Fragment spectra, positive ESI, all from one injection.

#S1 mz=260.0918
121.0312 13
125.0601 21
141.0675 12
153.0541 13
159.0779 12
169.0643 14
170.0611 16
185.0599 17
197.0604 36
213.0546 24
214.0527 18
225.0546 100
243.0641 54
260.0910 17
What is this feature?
Best ion formula, uncertain: C14H14NO4+. (p = 0.84). Retention time: 178 s.
Assigned peaks: 125.0601 = C7H9O2+; 153.0541 = C8H9O3+; 169.0643 = C12H9O+ loss of C2H5NO3; 185.0599 = C12H9O2+ loss of C2H5NO2; 213.0546 = C13H9O3+ loss of CH5NO; 225.0546 = C14H9O3+ loss of H2O + NH3; 243.0641 = C14H11O4+ loss of NH3; 260.0910 = C14H14NO4+ precursor

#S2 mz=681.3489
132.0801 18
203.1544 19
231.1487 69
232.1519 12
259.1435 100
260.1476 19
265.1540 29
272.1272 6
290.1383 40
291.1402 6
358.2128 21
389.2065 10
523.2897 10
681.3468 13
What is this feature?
Small ions: 132.0801 C9H10N+. Retention time: 229 s.

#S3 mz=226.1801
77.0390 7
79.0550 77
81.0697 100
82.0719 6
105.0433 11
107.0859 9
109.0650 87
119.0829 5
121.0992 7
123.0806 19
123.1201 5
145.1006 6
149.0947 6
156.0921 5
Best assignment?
Best ion formula, uncertain: C13H24NO2+. The call may need more than this one scan. (p = 0.77). Retention time: 228 s.
Assigned peaks: 77.0390 = C6H5+; 79.0550 = C6H7+; 81.0697 = C6H9+; 107.0859 = C8H11+; 109.0650 = C7H9O+; 145.1006 = C11H13+ loss of C2H11NO2; 149.0947 = C10H13O+ loss of C3H11NO

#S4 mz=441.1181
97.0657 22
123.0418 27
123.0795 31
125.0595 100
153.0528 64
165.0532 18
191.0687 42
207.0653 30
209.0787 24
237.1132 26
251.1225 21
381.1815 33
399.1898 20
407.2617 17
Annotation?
Small ions: 125.0595 C7H9O2+. Retention time: 231 s.

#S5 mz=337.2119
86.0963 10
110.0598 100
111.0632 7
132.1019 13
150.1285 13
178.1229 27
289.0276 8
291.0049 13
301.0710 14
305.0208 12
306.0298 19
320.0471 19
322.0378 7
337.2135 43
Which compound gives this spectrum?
Likely formula C18H28N2O4 ([M+H]+, ion C18H29N2O4+). (p = 0.84). Retention time: 183 s.
Assigned peaks: 86.0963 = C5H12N+; 110.0598 = C6H8NO+; 132.1019 = C6H14NO2+; 178.1229 = C11H16NO+; 337.2135 = C18H29N2O4+ precursor

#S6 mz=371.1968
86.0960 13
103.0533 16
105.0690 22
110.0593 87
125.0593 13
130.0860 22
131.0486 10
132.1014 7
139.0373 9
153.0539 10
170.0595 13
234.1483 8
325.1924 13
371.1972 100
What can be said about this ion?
Best ion formula, uncertain: C21H27N2O4+. (p = 0.89). Retention time: 199 s.
Assigned peaks: 86.0960 = C5H12N+; 103.0533 = C8H7+; 105.0690 = C8H9+; 110.0593 = C6H8NO+; 125.0593 = C7H9O2+; 130.0860 = C6H12NO2+; 131.0486 = C9H7O+; 132.1014 = C6H14NO2+; 153.0539 = C8H9O3+; 170.0595 = C11H8NO+; 234.1483 = C14H20NO2+; 371.1972 = C21H27N2O4+ precursor

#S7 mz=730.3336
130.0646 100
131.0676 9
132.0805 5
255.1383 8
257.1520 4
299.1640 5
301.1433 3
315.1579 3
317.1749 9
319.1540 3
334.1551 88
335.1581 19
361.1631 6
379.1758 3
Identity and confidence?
Small ions: 132.0805 C9H10N+, 130.0646 C9H8N+. Retention time: 204 s.

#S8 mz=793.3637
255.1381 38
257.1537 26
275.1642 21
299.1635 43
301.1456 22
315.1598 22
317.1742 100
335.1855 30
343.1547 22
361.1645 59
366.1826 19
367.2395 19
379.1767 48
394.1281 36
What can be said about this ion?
Best ion formula, uncertain: C40H57O16+. (p = 0.81). Retention time: 207 s.
Assigned peaks: 255.1381 = C17H19O2+; 257.1537 = C17H21O2+; 275.1642 = C17H23O3+; 299.1635 = C19H23O3+; 315.1598 = C19H23O4+; 317.1742 = C19H25O4+; 335.1855 = C19H27O5+; 343.1547 = C20H23O5+; 361.1645 = C20H25O6+; 366.1826 = C23H26O4+•; 367.2395 = C28H31+

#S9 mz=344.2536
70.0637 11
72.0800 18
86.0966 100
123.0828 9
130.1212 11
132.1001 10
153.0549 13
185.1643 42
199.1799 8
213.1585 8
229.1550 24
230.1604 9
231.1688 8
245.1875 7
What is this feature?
Small ions: 86.0966 C5H12N+, 72.0800 C4H10N+. Ranked ion formulas (unconfirmed): C17H34N3O4+, score 0.11. Retention time: 167 s.

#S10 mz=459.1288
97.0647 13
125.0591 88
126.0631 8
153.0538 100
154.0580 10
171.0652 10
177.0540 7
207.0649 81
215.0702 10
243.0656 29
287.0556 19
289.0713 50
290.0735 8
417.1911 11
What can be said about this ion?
Best ion formula, uncertain: C23H23O10+. (p = 0.83). Retention time: 231 s.
Assigned peaks: 97.0647 = C6H9O+; 125.0591 = C7H9O2+; 153.0538 = C8H9O3+; 171.0652 = C8H11O4+; 177.0540 = C10H9O3+; 207.0649 = C11H11O4+; 215.0702 = C13H11O3+; 243.0656 = C14H11O4+; 287.0556 = C15H11O6+; 289.0713 = C15H13O6+

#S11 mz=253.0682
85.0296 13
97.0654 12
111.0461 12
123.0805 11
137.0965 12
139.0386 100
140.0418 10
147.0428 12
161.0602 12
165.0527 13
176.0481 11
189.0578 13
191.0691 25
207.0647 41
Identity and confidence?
Best ion formula, uncertain: C10H14NaO6+. (p = 0.82). Retention time: 166 s.
Assigned peaks: 97.0654 = C6H9O+; 139.0386 = C7H7O3+; 147.0428 = C9H7O2+; 161.0602 = C10H9O2+ loss of H5NaO4; 165.0527 = C7H10NaO3+ loss of C3H4O3

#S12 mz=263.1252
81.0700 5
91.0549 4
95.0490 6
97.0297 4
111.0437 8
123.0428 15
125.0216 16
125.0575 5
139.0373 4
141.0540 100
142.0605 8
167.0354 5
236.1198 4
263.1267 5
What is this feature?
Best ion formula, uncertain: C13H20NaO4+. (p = 0.60). Retention time: 217 s.
Assigned peaks: 81.0700 = C6H9+; 91.0549 = C7H7+; 95.0490 = C6H7O+; 111.0437 = C6H7O2+; 123.0428 = C7H7O2+; 125.0216 = C4H6NaO3+; 125.0575 = C5H10NaO2+; 141.0540 = C7H9O3+; 263.1267 = C13H20NaO4+ precursor

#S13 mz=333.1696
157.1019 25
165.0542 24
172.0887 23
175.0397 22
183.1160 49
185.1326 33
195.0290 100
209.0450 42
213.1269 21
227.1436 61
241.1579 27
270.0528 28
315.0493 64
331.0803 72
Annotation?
Likely formula C19H24O5 ([M+H]+, ion C19H25O5+). (p = 0.76). Retention time: 221 s.
Assigned peaks: 165.0542 = C9H9O3+; 172.0887 = C12H12O+•; 183.1160 = C14H15+; 185.1326 = C14H17+; 195.0290 = C9H7O5+; 209.0450 = C10H9O5+; 213.1269 = C15H17O+; 227.1436 = C16H19O+; 241.1579 = C17H21O+ loss of C2H4O4
Chance of each structure for C19H24O5 [M+H]+: Gibberellin A4, C=C1CC23CC1CCC2C12CCC(O)C(C)(C(=O)O1)C2C3C(=O)O 7%; Gibberellin A51, C=C1CC23CC1CCC2C12CC(O)CC(C)(C(=O)O1)C2C3C(=O)O 5%; none of these 88%

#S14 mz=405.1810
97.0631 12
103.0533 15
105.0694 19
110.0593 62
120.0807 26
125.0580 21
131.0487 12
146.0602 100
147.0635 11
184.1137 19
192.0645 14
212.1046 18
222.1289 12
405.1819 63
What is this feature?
Likely formula C24H24N2O4 ([M+H]+, ion C24H25N2O4+). (p = 0.74). Retention time: 200 s.
Assigned peaks: 103.0533 = C8H7+; 105.0694 = C8H9+; 110.0593 = C6H8NO+; 120.0807 = C8H10N+; 131.0487 = C9H7O+; 146.0602 = C9H8NO+; 192.0645 = C10H10NO3+; 212.1046 = C11H16O4+•; 405.1819 = C24H25N2O4+ precursor
Chance of each structure for C24H21NO4 [M+NH4]+: Fmoc-phenylalanine, O=C(NC(Cc1ccccc1)C(=O)O)OCC1c2ccccc2-c2ccccc21 15%; O=C(O)Cc1ccccc1CNC(=O)OCC1c2ccccc2-c2ccccc21 6%; none of these 79%

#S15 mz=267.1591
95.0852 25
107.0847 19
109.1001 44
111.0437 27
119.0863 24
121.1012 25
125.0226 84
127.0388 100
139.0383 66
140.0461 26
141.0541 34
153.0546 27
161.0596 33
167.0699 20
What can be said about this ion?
Losses from the precursor: C6H10O4 to 121.1012. Ranked ion formulas (unconfirmed): C15H23O4+, score 0.66. Under C15H23O4+: assigned ions: 167.0699 C9H11O3+, 153.0546 C8H9O3+, 141.0541 C7H9O3+, 139.0383 C7H7O3+, 127.0388 C6H7O3+, 125.0226 C6H5O3+, 121.1012 C9H13+, 111.0437 C6H7O2+, 109.1001 C8H13+, 107.0847 C8H11+, 95.0852 C7H11+. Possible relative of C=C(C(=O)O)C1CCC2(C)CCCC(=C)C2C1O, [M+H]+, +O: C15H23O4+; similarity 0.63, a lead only. Retention time: 210 s.

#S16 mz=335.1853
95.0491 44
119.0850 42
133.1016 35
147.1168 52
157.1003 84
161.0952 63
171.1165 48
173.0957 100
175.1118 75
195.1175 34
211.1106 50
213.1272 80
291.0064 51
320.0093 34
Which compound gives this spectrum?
Likely formula C19H26O5 ([M+H]+, ion C19H27O5+). (p = 0.79). Retention time: 208 s.
Assigned peaks: 95.0491 = C6H7O+; 119.0850 = C9H11+; 133.1016 = C10H13+; 147.1168 = C11H15+; 157.1003 = C12H13+; 161.0952 = C11H13O+; 171.1165 = C13H15+; 173.0957 = C12H13O+; 175.1118 = C12H15O+; 213.1272 = C15H17O+

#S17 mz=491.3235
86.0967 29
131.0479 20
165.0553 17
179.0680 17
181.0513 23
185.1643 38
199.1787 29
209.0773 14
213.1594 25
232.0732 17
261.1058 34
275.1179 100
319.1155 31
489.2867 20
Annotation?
Small ions: 86.0967 C5H12N+. Retention time: 227 s.

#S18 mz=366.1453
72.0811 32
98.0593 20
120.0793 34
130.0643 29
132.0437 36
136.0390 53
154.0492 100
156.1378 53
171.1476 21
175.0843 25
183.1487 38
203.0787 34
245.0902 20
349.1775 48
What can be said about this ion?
Likely formula C20H19N3O4 ([M+H]+, ion C20H20N3O4+). A better scan would help confirm this. (p = 0.85). Retention time: 195 s.
Assigned peaks: 72.0811 = C4H10N+; 98.0593 = C5H8NO+; 130.0643 = C9H8N+; 132.0437 = C8H6NO+; 136.0390 = C7H6NO2+; 154.0492 = C7H8NO3+; 245.0902 = C13H13N2O3+
Chance of each structure for C20H19N3O4 [M+H]+: Raistrickindole A, O=C1C(Cc2ccccc2)N=C(O)C2CC3(O)c4ccccc4NC3ON12 28%; 2R, 3R-dioxeto-Cyclo-(L-Trp-Phe), O=C1NC(CC23OOC2Nc2ccccc23)C(=O)NC1Cc1ccccc1 7%; none of these 65%

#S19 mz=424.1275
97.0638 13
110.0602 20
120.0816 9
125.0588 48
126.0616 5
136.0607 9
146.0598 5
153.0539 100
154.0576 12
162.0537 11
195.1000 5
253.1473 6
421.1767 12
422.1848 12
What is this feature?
Best ion formula, uncertain: C16H26NO10S+. (p = 0.56). Retention time: 180 s.
Assigned peaks: 97.0638 = C6H9O+; 110.0602 = C6H8NO+; 125.0588 = C7H9O2+; 136.0607 = C4H10NO4+; 146.0598 = C9H8NO+; 153.0539 = C8H9O3+; 162.0537 = C9H8NO2+

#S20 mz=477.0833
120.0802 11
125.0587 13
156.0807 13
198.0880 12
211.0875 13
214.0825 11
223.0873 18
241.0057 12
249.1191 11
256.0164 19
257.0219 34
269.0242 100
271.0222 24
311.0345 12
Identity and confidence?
Small ions: 156.0807 C11H10N+, 120.0802 C8H10N+. Retention time: 182 s.

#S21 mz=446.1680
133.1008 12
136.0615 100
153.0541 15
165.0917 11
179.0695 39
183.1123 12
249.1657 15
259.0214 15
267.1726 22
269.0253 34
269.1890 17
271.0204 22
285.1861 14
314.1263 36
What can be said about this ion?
Losses from the precursor: C5H8O4 to 314.1263. Small ions: 133.1008 C10H13+. Retention time: 214 s.

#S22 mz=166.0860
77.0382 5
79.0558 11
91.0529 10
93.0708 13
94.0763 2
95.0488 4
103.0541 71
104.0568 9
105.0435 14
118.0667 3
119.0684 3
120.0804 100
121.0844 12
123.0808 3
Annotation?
Best ion formula, uncertain: C9H12NO2+. A better scan would help confirm this. (p = 0.75). Retention time: 198 s.
Assigned peaks: 77.0382 = C6H5+ loss of C3H7NO2; 103.0541 = C8H7+ loss of CH5NO2; 120.0804 = C8H10N+ loss of CH2O2

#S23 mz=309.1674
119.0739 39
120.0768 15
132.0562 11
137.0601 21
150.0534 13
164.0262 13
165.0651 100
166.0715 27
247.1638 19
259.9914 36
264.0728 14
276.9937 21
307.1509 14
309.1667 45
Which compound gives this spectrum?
Unassigned. Retention time: 189 s.

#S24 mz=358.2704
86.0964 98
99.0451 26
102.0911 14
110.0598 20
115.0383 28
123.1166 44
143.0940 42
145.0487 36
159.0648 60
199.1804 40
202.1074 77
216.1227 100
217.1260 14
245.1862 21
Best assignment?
Small ions: 123.1166 C9H15+, 115.0383 C5H7O3+, 110.0598 C6H8NO+, 86.0964 C5H12N+. Ranked ion formulas (unconfirmed): C18H36N3O4+, score 0.34. Retention time: 176 s.

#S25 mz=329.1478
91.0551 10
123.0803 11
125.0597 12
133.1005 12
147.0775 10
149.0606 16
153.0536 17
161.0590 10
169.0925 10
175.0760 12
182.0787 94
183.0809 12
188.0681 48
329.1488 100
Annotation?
Small ions: 133.1005 C10H13+, 125.0597 C7H9O2+. Retention time: 199 s.

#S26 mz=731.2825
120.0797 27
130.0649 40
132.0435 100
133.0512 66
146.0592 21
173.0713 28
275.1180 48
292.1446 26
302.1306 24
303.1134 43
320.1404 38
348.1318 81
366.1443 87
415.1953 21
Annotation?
Possibly a dimer of the ion at 366.1443. Small ions: 130.0649 C9H8N+, 120.0797 C8H10N+. Retention time: 194 s.

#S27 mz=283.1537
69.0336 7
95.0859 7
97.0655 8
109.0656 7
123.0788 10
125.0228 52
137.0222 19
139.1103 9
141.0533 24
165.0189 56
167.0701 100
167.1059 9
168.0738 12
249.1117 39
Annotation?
Likely formula C15H22O5 ([M+H]+, ion C15H23O5+). (p = 0.73). Retention time: 215 s.
Assigned peaks: 69.0336 = C4H5O+; 95.0859 = C7H11+; 97.0655 = C6H9O+; 125.0228 = C6H5O3+; 137.0222 = C7H5O3+; 167.0701 = C9H11O3+; 167.1059 = C10H15O2+; 249.1117 = C14H17O4+ loss of CH6O

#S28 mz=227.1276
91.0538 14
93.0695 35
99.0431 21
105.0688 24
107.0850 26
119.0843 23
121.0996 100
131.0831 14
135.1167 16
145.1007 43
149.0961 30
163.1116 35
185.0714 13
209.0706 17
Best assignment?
Likely formula C12H18O4 ([M+H]+, ion C12H19O4+). (p = 0.85). Retention time: 187 s.
Assigned peaks: 91.0538 = C7H7+; 93.0695 = C7H9+; 99.0431 = C5H7O2+; 105.0688 = C8H9+; 107.0850 = C8H11+; 119.0843 = C9H11+; 135.1167 = C10H15+ loss of C2H4O4; 145.1007 = C11H13+ loss of CH6O4; 149.0961 = C10H13O+ loss of C2H6O3; 163.1116 = C11H15O+ loss of CH2O2 + H2O

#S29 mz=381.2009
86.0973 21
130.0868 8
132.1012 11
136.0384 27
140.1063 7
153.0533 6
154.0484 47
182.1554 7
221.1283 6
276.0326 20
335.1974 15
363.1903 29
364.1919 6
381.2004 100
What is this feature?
Losses from the precursor: H2O to 363.1903. Small ions: 130.0868 C6H12NO2+. Retention time: 210 s.

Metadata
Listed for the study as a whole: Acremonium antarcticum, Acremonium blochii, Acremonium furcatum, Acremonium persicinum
MS platform: impact HD
Study design: Diverse fungal isolates were grown on a Cheerios-based medium and their extracts profiled by LC-MS/MS for GNPS molecular networking. Runs include fungal samples, medium controls, blanks and pooled QC.
Preparation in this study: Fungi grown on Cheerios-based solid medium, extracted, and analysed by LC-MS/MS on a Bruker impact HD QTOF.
Medium: Cheerios-based medium
Material: fungal culture extract
Dataset: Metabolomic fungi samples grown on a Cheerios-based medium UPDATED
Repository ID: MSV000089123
